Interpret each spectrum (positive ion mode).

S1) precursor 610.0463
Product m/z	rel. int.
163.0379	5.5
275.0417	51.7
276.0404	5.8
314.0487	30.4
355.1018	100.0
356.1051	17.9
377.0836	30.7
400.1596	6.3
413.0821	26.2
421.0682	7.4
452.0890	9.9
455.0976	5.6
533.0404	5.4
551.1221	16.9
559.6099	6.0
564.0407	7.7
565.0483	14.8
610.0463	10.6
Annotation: Likely inorganic or metal-containing ion. A better scan would help confirm this. (p = 0.78).

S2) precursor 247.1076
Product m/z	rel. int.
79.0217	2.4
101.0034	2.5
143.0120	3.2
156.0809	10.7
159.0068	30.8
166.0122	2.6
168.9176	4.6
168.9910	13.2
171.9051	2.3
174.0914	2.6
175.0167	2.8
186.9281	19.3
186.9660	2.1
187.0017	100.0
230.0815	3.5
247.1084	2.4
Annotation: Composition C13H15N2O3+; not identified further. Some main peaks are unassigned, so the spectrum may be mixed.

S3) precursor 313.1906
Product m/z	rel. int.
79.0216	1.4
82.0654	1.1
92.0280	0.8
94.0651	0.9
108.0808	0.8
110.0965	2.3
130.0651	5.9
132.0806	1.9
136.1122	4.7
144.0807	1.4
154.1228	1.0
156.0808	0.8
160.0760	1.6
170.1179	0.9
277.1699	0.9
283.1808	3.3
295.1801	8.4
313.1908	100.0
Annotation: Neutral losses: H2O to 295.1801, CH2O to 283.1808, 2 H2O to 277.1699. Composition C19H25N2O2+; not identified further. A better scan would help confirm this. (p = 0.98).

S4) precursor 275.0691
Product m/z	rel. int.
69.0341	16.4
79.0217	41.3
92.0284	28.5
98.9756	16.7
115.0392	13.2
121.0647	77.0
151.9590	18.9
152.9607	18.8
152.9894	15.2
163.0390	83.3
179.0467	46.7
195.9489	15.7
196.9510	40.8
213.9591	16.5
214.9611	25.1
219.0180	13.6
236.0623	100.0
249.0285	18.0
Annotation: Fragments with one fitting formula: 121.0647 C8H9O+, 115.0392 C5H7O3+.

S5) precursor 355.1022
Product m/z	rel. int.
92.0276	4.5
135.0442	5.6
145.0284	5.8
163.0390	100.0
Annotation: Peaks explained: 163.0390 C9H7O3+, 145.0284 C9H5O2+. Likely Chlorogenic Acid, O=C(C=Cc1ccc(O)c(O)c1)OC1CC(O)(C(=O)O)CC(O)C1O (C16H18O9, [M+H]+). Likely class: Cinnamic acids and derivatives. (p = 0.86).
Structure candidates for C16H18O9 [M+H]+, most likely first: Chlorogenic Acid, O=C(C=Cc1ccc(O)c(O)c1)OC1CC(O)(C(=O)O)CC(O)C1O: 86%; Cryptochlorogenic acid, O=C(C=Cc1ccc(O)c(O)c1)OC1C(O)CC(O)(C(=O)O)CC1O: 4%; none of these: 10%

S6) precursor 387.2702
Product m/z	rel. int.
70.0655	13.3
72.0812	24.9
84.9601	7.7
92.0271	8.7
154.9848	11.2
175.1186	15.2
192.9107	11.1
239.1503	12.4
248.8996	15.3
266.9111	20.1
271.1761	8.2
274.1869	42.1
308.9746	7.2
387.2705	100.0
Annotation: Fragments with one fitting formula: 72.0812 C4H10N+, 70.0655 C4H8N+. Commonly read as 70.0655 (proline immonium), though other structures fit.

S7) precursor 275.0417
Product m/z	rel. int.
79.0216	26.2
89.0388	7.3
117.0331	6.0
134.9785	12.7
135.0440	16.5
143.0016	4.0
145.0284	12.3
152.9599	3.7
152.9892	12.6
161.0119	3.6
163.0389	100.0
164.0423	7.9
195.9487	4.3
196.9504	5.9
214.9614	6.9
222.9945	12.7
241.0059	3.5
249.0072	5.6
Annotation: Fragments with one fitting formula: 117.0331 C8H5O+, 89.0388 C7H5+.

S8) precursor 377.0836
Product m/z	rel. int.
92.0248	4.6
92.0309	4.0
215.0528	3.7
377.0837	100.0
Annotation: Tentatively Chlorogenic Acid, O=C(C=Cc1ccc(O)c(O)c1)OC1CC(O)(C(=O)O)CC(O)C1O (C16H18O9, [M+Na]+). A better scan would help confirm this. (p = 0.70).
Structure candidates for C16H18O9 [M+Na]+, most likely first: Chlorogenic Acid, O=C(C=Cc1ccc(O)c(O)c1)OC1CC(O)(C(=O)O)CC(O)C1O: 70%; Cryptochlorogenic acid, O=C(C=Cc1ccc(O)c(O)c1)OC1C(O)CC(O)(C(=O)O)CC1O: 5%; 1-Caffeoylquinic acid, O=C(C=Cc1ccc(O)c(O)c1)OC1(C(=O)O)CC(O)C(O)C(O)C1: 3%; none of these: 22%

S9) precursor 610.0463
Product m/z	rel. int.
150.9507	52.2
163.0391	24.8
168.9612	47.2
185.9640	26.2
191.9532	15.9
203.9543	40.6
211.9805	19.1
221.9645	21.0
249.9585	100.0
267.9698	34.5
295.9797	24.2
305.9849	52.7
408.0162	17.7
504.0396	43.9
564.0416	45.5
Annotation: Likely inorganic or metal-containing ion. (p = 0.80).

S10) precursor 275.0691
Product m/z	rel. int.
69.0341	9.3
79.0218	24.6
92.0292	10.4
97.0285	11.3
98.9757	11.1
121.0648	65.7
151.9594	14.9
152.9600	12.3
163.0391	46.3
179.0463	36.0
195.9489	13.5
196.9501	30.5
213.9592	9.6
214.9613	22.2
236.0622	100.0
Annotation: Fragments with one fitting formula: 121.0648 C8H9O+, 97.0285 C5H5O2+.

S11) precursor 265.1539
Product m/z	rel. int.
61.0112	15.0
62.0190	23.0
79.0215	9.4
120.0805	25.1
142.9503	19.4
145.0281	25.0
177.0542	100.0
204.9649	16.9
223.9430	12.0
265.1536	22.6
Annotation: Fragments with one fitting formula: 120.0805 C8H10N+. Commonly read as 120.0805 (phenylalanine immonium), though other structures fit. Tentative formulas, best first: C14H21N2O3+ (score 0.25, explains 46%).

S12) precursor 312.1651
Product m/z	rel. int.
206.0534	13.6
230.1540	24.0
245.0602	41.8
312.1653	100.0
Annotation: Composition C12H26NO8+; not identified further. A better scan would help confirm this.

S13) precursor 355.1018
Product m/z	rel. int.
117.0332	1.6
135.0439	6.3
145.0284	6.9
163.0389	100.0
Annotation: Assigned ions: 163.0389 C9H7O3+, 145.0284 C9H5O2+, 135.0439 C8H7O2+. Likely Chlorogenic Acid, O=C(C=Cc1ccc(O)c(O)c1)OC1CC(O)(C(=O)O)CC(O)C1O (C16H18O9, [M+H]+). (p = 0.87).
Structure candidates for C16H18O9 [M+H]+, most likely first: Chlorogenic Acid, O=C(C=Cc1ccc(O)c(O)c1)OC1CC(O)(C(=O)O)CC(O)C1O: 87%; Cryptochlorogenic acid, O=C(C=Cc1ccc(O)c(O)c1)OC1C(O)CC(O)(C(=O)O)CC1O: 4%; none of these: 9%

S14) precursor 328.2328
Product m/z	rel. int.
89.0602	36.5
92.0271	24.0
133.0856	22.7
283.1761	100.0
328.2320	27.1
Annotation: Neutral losses: C2H7N to 283.1761. Tentatively CCOCCOCCOCCOCCOCCOCCO (C14H30O7, [M+NH4]+). A better scan would help confirm this. (p = 0.57).
Structure candidates for C14H30O7 [M+NH4]+, most likely first: CCOCCOCCOCCOCCOCCOCCO: 57%; none of these: 43%

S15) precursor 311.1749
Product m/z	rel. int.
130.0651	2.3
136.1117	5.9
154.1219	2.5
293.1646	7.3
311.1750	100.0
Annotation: Neutral losses: H2O to 293.1646. Main product ions: 293.1646 C19H21N2O+, 136.1117 C9H14N+. Ion C19H23N2O2+, likely [M+H]+ of C19H22N2O2; structure open. (p = 0.84).

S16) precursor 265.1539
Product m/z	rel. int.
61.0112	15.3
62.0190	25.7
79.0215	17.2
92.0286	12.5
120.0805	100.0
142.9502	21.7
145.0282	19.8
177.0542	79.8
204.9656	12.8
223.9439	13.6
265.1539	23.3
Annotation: Fragments with one fitting formula: 120.0805 C8H10N+. Commonly read as 120.0805 (phenylalanine immonium), though other structures fit. Tentative formulas, best first: C14H21N2O3+ (score 0.16, explains 45%).

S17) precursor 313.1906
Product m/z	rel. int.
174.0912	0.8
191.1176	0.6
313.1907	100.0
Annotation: Composition C19H25N2O2+; not identified further. A better scan would help confirm this. (p = 0.98).

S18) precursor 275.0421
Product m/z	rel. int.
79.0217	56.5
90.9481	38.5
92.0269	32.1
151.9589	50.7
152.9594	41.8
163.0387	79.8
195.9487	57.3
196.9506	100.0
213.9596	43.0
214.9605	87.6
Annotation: Likely inorganic or metal-containing ion. (p = 0.65).

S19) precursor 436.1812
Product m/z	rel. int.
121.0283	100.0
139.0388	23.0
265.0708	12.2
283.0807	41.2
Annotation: Assigned ions: 139.0388 C7H7O3+, 121.0283 C7H5O2+. Ion C18H30NO11+, likely [M+NH4]+ of C18H26O11; structure open. (p = 0.75).
Structure candidates for C18H26O11 [M+NH4]+, most likely first: CC(O)(COC1OC(COC(=O)c2ccc(O)cc2)C(O)C(O)C1O)C(O)CO: 37%; none of these: 63%

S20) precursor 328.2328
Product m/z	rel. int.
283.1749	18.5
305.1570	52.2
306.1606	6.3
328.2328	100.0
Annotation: Neutral losses: C2H7N to 283.1749. Tentative composition C14H34NO7+. A better scan would help confirm this.

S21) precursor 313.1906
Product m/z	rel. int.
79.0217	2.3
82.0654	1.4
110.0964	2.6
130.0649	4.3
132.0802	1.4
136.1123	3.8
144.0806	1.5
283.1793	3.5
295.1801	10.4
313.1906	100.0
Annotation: Neutral losses: H2O to 295.1801, CH2O to 283.1793. Composition C19H25N2O2+; not identified further. A better scan would help confirm this. (p = 0.98).

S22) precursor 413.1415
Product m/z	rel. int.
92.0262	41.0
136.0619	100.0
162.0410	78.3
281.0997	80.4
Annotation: Neutral losses: C5H8O4 to 281.0997. Fragment formulas: 281.0997 C10H13N6O4+, 136.0619 C5H6N5+. Tentatively N6-Threonylcarbamoyladenosine, CC(O)C(NC(=O)Nc1ncnc2c1ncn2C1OC(CO)C(O)C1O)C(=O)O (C15H20N6O8, [M+H]+). (p = 0.68).
Structure candidates for C15H20N6O8 [M+H]+, most likely first: N6-Threonylcarbamoyladenosine, CC(O)C(NC(=O)Nc1ncnc2c1ncn2C1OC(CO)C(O)C1O)C(=O)O: 68%; CC(O)C(NC(=O)Nc1ncnc2c1ncn2C1(CO)OCC(O)C1O)C(=O)O: 6%; CC(O)C(NC(=O)Nc1ncnc2c1ncn2C1(O)COC(CO)C1O)C(=O)O: 4%; none of these: 22%

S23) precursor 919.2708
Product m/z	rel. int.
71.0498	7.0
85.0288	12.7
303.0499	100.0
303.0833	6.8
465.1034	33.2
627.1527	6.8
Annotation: Peaks explained: 465.1034 C21H21O12+, 303.0499 C15H11O7+, 85.0288 C4H5O2+, 71.0498 C4H7O+. Tentatively CC1OC(OCC2OC(OC3C(Oc4c(-c5ccc(O)c(O)c5)oc5cc(OC6OC(C)C(O)C(O)C6O)cc(O)c5c4=O)OC(CO)C(O)C3O)C(O)C(O)C2O)C(O)C(O)C1O or a related isomer (C39H50O25, [M+H]+). Likely class: Flavonoids. (p = 0.53).
Structure candidates for C39H50O25 [M+H]+, most likely first: CC1OC(OCC2OC(Oc3c(-c4ccc(O)c(O)c4)oc4cc(OC5OC(CO)C(O)C(O)C5O)cc(O)c4c3=O)C(OC3OC(C)C(O)C(O)C3O)C(O)C2O)C(O)C(O)C1O: 24%; Quercetin 3-(glucosyl-(1->4)-rhamnoside) 7-rutinoside, CC1OC(OCC2OC(Oc3cc(O)c4c(=O)c(OC5OC(C)C(OC6OC(CO)C(O)C(O)C6O)C(O)C5O)c(-c5ccc(O)c(O)c5)oc4c3)C(O)C(O)C2O)C(O)C(O)C1O: 14%; CC1OC(OCC2OC(OC3C(Oc4c(-c5ccc(O)c(O)c5)oc5cc(OC6OC(C)C(O)C(O)C6O)cc(O)c5c4=O)OC(CO)C(O)C3O)C(O)C(O)C2O)C(O)C(O)C1O: 6%; none of these: 56%

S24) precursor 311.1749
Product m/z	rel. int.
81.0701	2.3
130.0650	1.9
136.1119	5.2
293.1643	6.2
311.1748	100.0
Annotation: Neutral losses: H2O to 293.1643. Main product ions: 293.1643 C19H21N2O+, 136.1119 C9H14N+. Ion C19H23N2O2+, likely [M+H]+ of C19H22N2O2; structure open. (p = 0.84).

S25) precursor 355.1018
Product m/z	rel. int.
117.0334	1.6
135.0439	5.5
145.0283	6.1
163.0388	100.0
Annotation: Fragment formulas: 163.0388 C9H7O3+, 145.0283 C9H5O2+. Likely Chlorogenic Acid, O=C(C=Cc1ccc(O)c(O)c1)OC1CC(O)(C(=O)O)CC(O)C1O (C16H18O9, [M+H]+). (p = 0.87).
Structure candidates for C16H18O9 [M+H]+, most likely first: Chlorogenic Acid, O=C(C=Cc1ccc(O)c(O)c1)OC1CC(O)(C(=O)O)CC(O)C1O: 87%; Cryptochlorogenic acid, O=C(C=Cc1ccc(O)c(O)c1)OC1C(O)CC(O)(C(=O)O)CC1O: 4%; none of these: 9%
